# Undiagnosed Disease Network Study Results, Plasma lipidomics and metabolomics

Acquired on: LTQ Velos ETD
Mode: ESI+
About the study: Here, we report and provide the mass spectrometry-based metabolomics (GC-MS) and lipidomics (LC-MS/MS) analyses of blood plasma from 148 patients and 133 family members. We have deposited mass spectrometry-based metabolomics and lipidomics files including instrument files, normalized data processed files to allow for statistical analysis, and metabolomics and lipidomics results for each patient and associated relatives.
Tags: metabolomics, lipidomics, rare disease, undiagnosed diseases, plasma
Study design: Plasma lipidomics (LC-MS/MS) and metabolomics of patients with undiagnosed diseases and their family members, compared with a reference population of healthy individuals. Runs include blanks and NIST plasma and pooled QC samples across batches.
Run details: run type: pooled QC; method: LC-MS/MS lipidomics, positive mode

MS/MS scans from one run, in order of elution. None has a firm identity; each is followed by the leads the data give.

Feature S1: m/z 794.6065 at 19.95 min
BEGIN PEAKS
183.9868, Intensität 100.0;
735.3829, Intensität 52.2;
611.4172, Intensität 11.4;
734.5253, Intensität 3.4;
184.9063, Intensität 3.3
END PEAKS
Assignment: Ion formula C46H85NO7P+; adduct and structure open. A better scan would help confirm this.

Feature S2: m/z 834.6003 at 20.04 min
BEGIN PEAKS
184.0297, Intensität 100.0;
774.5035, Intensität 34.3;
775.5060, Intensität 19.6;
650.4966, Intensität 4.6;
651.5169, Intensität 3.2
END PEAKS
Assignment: Ion formula probably C48H85NO8P+.

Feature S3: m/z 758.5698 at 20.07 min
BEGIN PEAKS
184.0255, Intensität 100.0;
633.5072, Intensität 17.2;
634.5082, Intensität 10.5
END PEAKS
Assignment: Ion formula probably C42H81NO8P+. A better scan would help confirm this.

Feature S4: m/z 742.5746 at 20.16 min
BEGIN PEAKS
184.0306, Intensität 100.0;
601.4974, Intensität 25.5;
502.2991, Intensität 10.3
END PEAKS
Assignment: A weak lead: PC O-34:3, C42H80NO7P, [M+H]+. Estimated probability 0.64.
Assigned peaks: 601.4974 = C35H70O5P+

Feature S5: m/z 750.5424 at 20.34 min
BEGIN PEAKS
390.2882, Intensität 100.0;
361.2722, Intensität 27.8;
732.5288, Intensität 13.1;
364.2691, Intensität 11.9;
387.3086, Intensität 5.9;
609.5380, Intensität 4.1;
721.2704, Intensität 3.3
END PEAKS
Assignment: Ion formula probably C43H77NO7P+. Estimated probability 0.81.
Assigned peaks: 361.2722 = C23H37O3+ | 609.5380 = C38H74O3P+

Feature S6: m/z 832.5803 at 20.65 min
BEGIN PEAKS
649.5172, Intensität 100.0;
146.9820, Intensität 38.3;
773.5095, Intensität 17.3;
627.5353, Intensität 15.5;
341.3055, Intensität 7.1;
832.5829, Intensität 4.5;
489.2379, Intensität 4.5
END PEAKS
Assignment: A weak lead: PC 38:4, C46H84NO8P, [M+Na]+. Estimated probability 0.50.
Assigned peaks: 146.9820 = C2H5NaO4P+ | 341.3055 = C21H41O3+ | 489.2379 = C25H39NaO6P+ | 773.5095 = C43H75NaO8P+ (loss of C3H9N) | 832.5829 = C46H84NNaO8P+ precursor

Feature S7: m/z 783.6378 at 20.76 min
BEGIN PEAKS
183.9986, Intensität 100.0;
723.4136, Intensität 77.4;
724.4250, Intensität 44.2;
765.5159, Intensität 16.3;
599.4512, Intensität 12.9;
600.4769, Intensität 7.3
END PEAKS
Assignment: Ion formula probably C45H88N2O6P+. A better scan would help confirm this. Some main peaks are unassigned, so the spectrum may be mixed.

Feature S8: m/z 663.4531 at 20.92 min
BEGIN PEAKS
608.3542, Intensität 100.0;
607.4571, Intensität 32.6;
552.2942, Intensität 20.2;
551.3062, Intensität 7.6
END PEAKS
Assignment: Ion formula C42H64O4P+; adduct and structure open. A better scan would help confirm this. Some main peaks are unassigned, so the spectrum may be mixed.
